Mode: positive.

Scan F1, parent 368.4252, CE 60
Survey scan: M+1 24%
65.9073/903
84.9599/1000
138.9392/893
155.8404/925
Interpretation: Ion formula probably C25H54N+. Much of the strong signal is not assigned to this ion. Elutes at 0.4 min.

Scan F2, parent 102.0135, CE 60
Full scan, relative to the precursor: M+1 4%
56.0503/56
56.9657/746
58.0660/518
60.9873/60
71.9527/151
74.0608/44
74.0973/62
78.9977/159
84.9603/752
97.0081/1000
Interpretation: Likely inorganic or metal-containing ion. Confidence 0.80. Elutes at 0.5 min.

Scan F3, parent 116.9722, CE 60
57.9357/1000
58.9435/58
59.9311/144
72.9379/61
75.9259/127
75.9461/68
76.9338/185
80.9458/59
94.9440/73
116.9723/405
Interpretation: Likely inorganic or metal-containing ion. Confidence 0.80. Elutes at 0.6 min.

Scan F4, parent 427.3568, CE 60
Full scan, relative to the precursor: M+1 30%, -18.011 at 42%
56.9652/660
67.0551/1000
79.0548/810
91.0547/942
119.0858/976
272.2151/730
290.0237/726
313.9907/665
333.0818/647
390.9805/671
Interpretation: Ion formula probably C29H47O2+. Much of the strong signal is not assigned to this ion. Elutes at 0.8 min.

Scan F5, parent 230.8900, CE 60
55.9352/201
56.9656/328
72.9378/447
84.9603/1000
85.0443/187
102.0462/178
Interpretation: Likely inorganic or metal-containing ion. Confidence 0.80. Elutes at 0.9 min.

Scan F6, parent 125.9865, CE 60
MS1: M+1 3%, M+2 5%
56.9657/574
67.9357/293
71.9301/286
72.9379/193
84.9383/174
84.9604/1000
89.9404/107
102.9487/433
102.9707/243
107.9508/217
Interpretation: Likely inorganic or metal-containing ion. Confidence 0.65. Elutes at 1.1 min.

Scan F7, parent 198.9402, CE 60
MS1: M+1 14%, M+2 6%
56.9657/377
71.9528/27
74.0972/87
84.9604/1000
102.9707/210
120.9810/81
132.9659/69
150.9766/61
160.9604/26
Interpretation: Likely inorganic or metal-containing ion. Confidence 0.80. Elutes at 1.2 min.

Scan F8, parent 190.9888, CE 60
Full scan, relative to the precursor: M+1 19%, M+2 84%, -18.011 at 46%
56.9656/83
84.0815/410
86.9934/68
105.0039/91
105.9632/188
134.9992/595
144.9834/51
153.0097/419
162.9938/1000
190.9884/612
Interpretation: Neutral losses: CO to 162.9938. Elutes at 1.3 min.

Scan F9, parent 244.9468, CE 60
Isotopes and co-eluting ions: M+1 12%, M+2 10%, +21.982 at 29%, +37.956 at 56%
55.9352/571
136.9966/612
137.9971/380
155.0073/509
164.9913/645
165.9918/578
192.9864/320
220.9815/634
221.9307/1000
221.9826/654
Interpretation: Neutral losses: SO3 to 164.9913. Elutes at 1.3 min.

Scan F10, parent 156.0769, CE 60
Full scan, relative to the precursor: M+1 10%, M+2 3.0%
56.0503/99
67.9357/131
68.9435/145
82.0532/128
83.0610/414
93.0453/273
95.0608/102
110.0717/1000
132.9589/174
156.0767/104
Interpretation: Likely histidine, NC(Cc1c[nH]cn1)C(=O)O (C6H9N3O2, [M+H]+). Confidence 0.89. Elutes at 1.4 min.
Structure candidates for C6H9N3O2 [M+H]+, most likely first: histidine, NC(Cc1c[nH]cn1)C(=O)O, p=0.89; other, p=0.11
Annotated peaks: 56.0503 = C3H6N+; 83.0610 = C4H7N2+ (*Cc1c[nH]cn1); 93.0453 = C5H5N2+ (loss of CH5NO2); 95.0608 = C5H7N2+ (loss of CH3NO2); 110.0717 = C5H8N3+ histidine immonium; 156.0767 = C6H10N3O2+ (precursor)

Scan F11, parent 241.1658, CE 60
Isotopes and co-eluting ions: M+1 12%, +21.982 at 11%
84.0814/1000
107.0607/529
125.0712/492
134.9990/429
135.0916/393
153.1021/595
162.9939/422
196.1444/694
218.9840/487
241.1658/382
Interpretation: Neutral losses: CH3NO to 196.1444. Fragments with one fitting formula: 125.0712 C6H9N2O+, 107.0607 C6H7N2+, 84.0814 C5H10N+. Often a marker: 84.0814 (lysine or pipecolate immonium); isomers are possible. Elutes at 1.4 min.

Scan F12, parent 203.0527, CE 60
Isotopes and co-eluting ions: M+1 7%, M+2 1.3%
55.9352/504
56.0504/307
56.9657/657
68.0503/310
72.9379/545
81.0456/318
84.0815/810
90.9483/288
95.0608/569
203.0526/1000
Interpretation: Fragments with one fitting formula: 95.0608 C5H7N2+. Elutes at 1.5 min.

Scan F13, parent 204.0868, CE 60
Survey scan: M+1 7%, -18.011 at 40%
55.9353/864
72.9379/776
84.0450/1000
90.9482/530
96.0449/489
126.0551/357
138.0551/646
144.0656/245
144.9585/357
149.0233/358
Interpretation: [M+H-H2O]+ of C8H15NO6; a weak lead is N-acetylglucosamine, CC(=O)NC1C(O)OC(CO)C(O)C1O or something close to it. Confidence 0.58. Elutes at 1.6 min.
Structure candidates for C8H15NO6 [M+H-H2O]+, most likely first: N-acetylglucosamine, CC(=O)NC1C(O)OC(CO)C(O)C1O, p=0.11; other, p=0.89
Annotated peaks: 84.0450 = C4H6NO+; 96.0449 = C5H6NO+; 126.0551 = C6H8NO2+ (loss of C2H6O3); 138.0551 = C7H8NO2+ (loss of CH6O3); 144.0656 = C6H10NO3+ (loss of C2H4O2)

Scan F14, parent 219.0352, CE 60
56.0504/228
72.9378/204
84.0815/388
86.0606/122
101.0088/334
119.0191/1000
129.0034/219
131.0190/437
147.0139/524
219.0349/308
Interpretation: Unassigned. The spectrum may be mixed. Elutes at 1.7 min.

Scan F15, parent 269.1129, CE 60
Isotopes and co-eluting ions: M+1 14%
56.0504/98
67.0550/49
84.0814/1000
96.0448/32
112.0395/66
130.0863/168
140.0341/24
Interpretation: Likely formula C12H16N2O5 ([M+H]+, ion C12H17N2O5+). Confidence 0.88. Elutes at 1.8 min.
Structure candidates for C12H16N2O5 [M+H]+, most likely first: NC(CCCCn1cc(C(=O)O)ccc1=O)C(=O)O, p=0.25; NC(CCCCn1c(C(=O)O)cccc1=O)C(=O)O (in silico), p=0.03; other, p=0.72
Annotated peaks: 56.0504 = C3H6N+; 67.0550 = C5H7+; 84.0814 = C5H10N+; 112.0395 = C5H6NO2+; 130.0863 = C6H12NO2+

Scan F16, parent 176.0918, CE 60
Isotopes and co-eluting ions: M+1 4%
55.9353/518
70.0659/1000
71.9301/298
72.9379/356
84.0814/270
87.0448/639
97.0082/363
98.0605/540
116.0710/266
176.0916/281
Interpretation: Likely formula C7H13NO4 ([M+H]+, ion C7H14NO4+). A better scan would help confirm this. Confidence 0.88. Elutes at 1.8 min.
Annotated peaks: 70.0659 = C4H8N+; 84.0814 = C5H10N+ (loss of C2H4O4); 87.0448 = C4H7O2+ (loss of C3H7NO2); 98.0605 = C5H8NO+ (loss of C2H6O3); 116.0710 = C5H10NO2+ (loss of C2H4O2); 176.0916 = C7H14NO4+ (precursor)

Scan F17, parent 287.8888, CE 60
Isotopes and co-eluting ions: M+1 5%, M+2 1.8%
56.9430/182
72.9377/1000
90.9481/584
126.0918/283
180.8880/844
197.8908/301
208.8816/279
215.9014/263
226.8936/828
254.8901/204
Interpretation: Likely inorganic or metal-containing ion. Confidence 0.80. Elutes at 2.0 min.

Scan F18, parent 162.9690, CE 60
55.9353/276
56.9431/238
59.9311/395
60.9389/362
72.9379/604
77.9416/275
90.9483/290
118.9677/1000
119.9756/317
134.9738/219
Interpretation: Likely inorganic or metal-containing ion. Confidence 0.80. Elutes at 2.2 min.

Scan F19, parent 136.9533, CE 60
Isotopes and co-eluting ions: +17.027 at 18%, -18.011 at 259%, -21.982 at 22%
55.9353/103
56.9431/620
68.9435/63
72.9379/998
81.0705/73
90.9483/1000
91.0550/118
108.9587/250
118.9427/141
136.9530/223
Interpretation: Likely inorganic or metal-containing ion. Confidence 0.80. Elutes at 2.3 min.

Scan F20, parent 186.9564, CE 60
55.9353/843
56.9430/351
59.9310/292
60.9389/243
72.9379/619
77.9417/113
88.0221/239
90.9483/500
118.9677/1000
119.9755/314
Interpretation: Likely inorganic or metal-containing ion. Confidence 0.80. The spectrum may be mixed. Elutes at 2.3 min.

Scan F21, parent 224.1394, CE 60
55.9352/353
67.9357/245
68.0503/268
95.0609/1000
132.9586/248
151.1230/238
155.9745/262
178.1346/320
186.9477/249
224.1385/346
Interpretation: Ion formula probably C11H18N3O2+. The call may need more than this one scan. Much of the strong signal is not assigned to this ion. The spectrum may be mixed. Elutes at 2.4 min.

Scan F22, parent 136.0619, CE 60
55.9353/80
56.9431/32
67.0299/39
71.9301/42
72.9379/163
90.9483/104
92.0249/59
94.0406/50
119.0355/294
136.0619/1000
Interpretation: The ion is C5H6N5+. A better scan would help confirm this. Confidence 0.96. Elutes at 2.4 min.
Annotated peaks: 67.0299 = C3H3N2+ (loss of C2H3N3); 92.0249 = C4H2N3+ (loss of CH4N2); 94.0406 = C4H4N3+ (loss of CH2N2); 119.0355 = C5H3N4+ (loss of NH3); 136.0619 = C5H6N5+ (precursor)

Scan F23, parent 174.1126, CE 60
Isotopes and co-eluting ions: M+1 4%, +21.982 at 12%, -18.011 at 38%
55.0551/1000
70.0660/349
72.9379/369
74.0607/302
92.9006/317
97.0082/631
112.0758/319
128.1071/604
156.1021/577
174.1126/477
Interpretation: Likely formula C8H15NO3 ([M+H]+, ion C8H16NO3+). Confidence 0.72. Elutes at 2.5 min.
Annotated peaks: 55.0551 = C4H7+; 70.0660 = C4H8N+; 74.0607 = C3H8NO+; 112.0758 = C6H10NO+ (loss of C2H6O2); 128.1071 = C7H14NO+ (loss of CH2O2); 156.1021 = C8H14NO2+ (loss of H2O); 174.1126 = C8H16NO3+ (precursor)

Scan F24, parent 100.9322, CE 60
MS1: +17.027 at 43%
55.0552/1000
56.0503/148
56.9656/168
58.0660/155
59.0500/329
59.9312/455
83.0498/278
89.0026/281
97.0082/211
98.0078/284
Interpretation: No confident match or formula. Elutes at 2.7 min.

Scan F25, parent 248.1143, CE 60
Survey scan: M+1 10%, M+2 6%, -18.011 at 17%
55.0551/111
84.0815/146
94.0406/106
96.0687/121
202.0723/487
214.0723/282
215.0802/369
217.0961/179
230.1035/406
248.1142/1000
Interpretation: Ion formula probably C11H14N5O2+. Confidence 0.57. Elutes at 2.9 min.
Structure candidates for C11H13N5O2 [M+H]+, most likely first: CC(CO)c1cn2c3nc[nH]c3c(=O)n(C)c2n1 (in silico), p=0.15; other, p=0.85
Annotated peaks: 55.0551 = C4H7+; 84.0815 = C5H10N+; 94.0406 = C4H4N3+; 202.0723 = C9H8N5O+ (loss of C2H6O); 215.0802 = C10H9N5O+•; 217.0961 = C10H11N5O+•; 248.1142 = C11H14N5O2+ (precursor)

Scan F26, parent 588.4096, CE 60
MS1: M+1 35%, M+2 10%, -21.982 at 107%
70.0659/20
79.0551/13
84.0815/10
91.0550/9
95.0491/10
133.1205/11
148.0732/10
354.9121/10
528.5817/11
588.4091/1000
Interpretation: [M+Na]+ of C30H55N5O5; best candidate, uncertain: O=C1CCCCCNC(=O)CCCCCNC(=O)CCCCCNC(=O)CCCCCNC(=O)CCCCCN1. This ion alone may not settle the call. Confidence 0.53. Elutes at 3.5 min.
Annotated peaks: 70.0659 = C4H8N+; 79.0551 = C6H7+; 84.0815 = C5H10N+; 91.0550 = C7H7+; 95.0491 = C6H7O+; 588.4091 = C30H55N5NaO5+ (precursor)

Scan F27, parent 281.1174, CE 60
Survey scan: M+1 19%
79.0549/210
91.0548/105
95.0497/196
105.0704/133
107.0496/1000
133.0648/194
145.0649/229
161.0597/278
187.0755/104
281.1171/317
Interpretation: Likely formula C18H16O3 ([M+H]+, ion C18H17O3+). Confidence 0.83. Elutes at 3.8 min.
Annotated peaks: 79.0549 = C6H7+; 91.0548 = C7H7+; 95.0497 = C6H7O+; 105.0704 = C8H9+; 107.0496 = C7H7O+; 133.0648 = C9H9O+; 145.0649 = C10H9O+; 161.0597 = C10H9O2+; 187.0755 = C12H11O2+ (loss of C6H6O); 281.1171 = C18H17O3+ (precursor)

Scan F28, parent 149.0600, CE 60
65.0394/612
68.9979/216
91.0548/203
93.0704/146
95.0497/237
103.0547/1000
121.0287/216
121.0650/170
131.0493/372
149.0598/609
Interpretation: Likely formula C9H8O2 ([M+H]+, ion C9H9O2+). Confidence 0.77. The spectrum may be mixed. Elutes at 3.8 min.
Annotated peaks: 65.0394 = C5H5+ (loss of C4H4O2); 68.9979 = C3HO2+ (loss of C6H8); 91.0548 = C7H7+ (loss of C2H2O2); 93.0704 = C7H9+ (loss of C2O2); 95.0497 = C6H7O+ (loss of C3H2O); 103.0547 = C8H7+ (loss of CH2O2); 121.0287 = C7H5O2+ (loss of C2H4); 121.0650 = C8H9O+ (loss of CO); 131.0493 = C9H7O+ (loss of H2O); 149.0598 = C9H9O2+ (precursor)

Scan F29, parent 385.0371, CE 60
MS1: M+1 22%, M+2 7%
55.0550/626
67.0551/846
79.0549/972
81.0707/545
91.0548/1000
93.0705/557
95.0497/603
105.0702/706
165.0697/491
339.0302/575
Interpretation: Fragments with one fitting formula: 105.0702 C8H9+, 95.0497 C6H7O+, 93.0705 C7H9+, 91.0548 C7H7+, 81.0707 C6H9+, 79.0549 C6H7+. Often a marker: 91.0548 (benzyl or tropylium); isomers are possible. Elutes at 3.8 min.

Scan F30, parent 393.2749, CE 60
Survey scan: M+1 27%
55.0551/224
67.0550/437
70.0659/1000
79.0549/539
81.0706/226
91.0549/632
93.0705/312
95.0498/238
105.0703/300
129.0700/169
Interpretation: Ion formula probably C22H37N2O4+. Confidence 0.65. Elutes at 3.9 min.
Annotated peaks: 55.0551 = C4H7+; 67.0550 = C5H7+; 70.0659 = C4H8N+; 79.0549 = C6H7+; 81.0706 = C6H9+; 91.0549 = C7H7+; 93.0705 = C7H9+; 95.0498 = C6H7O+; 105.0703 = C8H9+; 129.0700 = C10H9+

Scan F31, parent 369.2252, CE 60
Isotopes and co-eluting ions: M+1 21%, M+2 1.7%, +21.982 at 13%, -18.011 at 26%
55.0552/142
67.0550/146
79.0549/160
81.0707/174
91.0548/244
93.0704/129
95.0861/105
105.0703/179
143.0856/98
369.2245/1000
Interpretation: Fragments with one fitting formula: 105.0703 C8H9+, 95.0861 C7H11+, 93.0704 C7H9+, 91.0548 C7H7+, 81.0707 C6H9+, 79.0549 C6H7+, 67.0550 C5H7+. Often a marker: 91.0548 (benzyl or tropylium); isomers are possible. Elutes at 3.9 min.

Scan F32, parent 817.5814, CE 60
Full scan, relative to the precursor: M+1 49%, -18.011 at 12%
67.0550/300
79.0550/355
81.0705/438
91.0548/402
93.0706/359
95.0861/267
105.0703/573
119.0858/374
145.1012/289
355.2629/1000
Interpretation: The ion is C48H81O10+. Confidence 0.95. Elutes at 4.4 min.
Structure candidates for C24H40O5 [2M+H]+, most likely first: cholic acid, CC(CCC(=O)O)C1CCC2C3C(O)CC4CC(O)CCC4(C)C3CC(O)C12C, p=0.17; 1,3,12-Trihydroxycholan-24-oic acid, CC(CCC(=O)O)C1CCC2C3CCC4CC(O)CC(O)C4(C)C3CC(O)C12C, p=0.11; 6a,12a-Dihydroxylithocholic acid, CC(CCC(=O)O)C1CCC2C3CC(O)C4CC(O)CCC4(C)C3CC(O)C12C, p=0.08; Cygnocholic acid, CC(CCC(=O)O)C1CC(O)C2C3C(O)CC4CC(O)CCC4(C)C3CCC12C, p=0.07; 1beta,3alpha,7alpha-Trihydroxy-5beta-cholan-24-oic Acid, CC(CCC(=O)O)C1CCC2C3C(O)CC4CC(O)CC(O)C4(C)C3CCC12C, p=0.07; other, p=0.50
Annotated peaks: 67.0550 = C5H7+; 79.0550 = C6H7+; 81.0705 = C6H9+; 91.0548 = C7H7+; 93.0706 = C7H9+; 95.0861 = C7H11+; 105.0703 = C8H9+; 119.0858 = C9H11+; 145.1012 = C11H13+

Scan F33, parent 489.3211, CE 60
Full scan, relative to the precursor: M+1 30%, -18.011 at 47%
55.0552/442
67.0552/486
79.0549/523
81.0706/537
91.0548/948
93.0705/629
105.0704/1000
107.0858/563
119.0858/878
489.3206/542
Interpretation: [M+H]+ of C29H44O6; a weak lead is CC1(C)CCC2(C(=O)O)CCC3=C(CCC4C3(C)CCC3C4(C)CC(O)C(O)C3(C)C(=O)O)C2C1 or something close to it. Confidence 0.52. Elutes at 4.5 min.
Structure candidates for C29H44O6 [M+H]+, most likely first: CC1(C)CCC2(C(=O)O)CCC3=C(CCC4C3(C)CCC3C4(C)CC(O)C(O)C3(C)C(=O)O)C2C1, p=0.34; other, p=0.66
Annotated peaks: 55.0552 = C4H7+; 67.0552 = C5H7+; 79.0549 = C6H7+; 81.0706 = C6H9+; 91.0548 = C7H7+; 93.0705 = C7H9+; 105.0704 = C8H9+; 107.0858 = C8H11+; 119.0858 = C9H11+; 489.3206 = C29H45O6+ (precursor)

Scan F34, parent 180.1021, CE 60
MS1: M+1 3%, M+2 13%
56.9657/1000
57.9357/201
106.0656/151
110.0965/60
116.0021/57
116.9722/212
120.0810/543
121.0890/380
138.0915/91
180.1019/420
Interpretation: The ion is C10H14NO2+. Elutes at 4.6 min.

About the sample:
Species: Rattus norvegicus
MS platform: Thermo Q Exactive Orbitrap
Preparation in this study: Feces (100 mg) extracted with 75% methanol, sonicated, centrifuged and filtered; reversed-phase UPLC HSS T3 column, Thermo Q Exactive Orbitrap.
Dose: 0.07875 g/kg body weight
Material: feces
Time: 2 weeks
Health: CCl4-induced liver fibrosis
Treatment: Rhododendron molle extract
Study: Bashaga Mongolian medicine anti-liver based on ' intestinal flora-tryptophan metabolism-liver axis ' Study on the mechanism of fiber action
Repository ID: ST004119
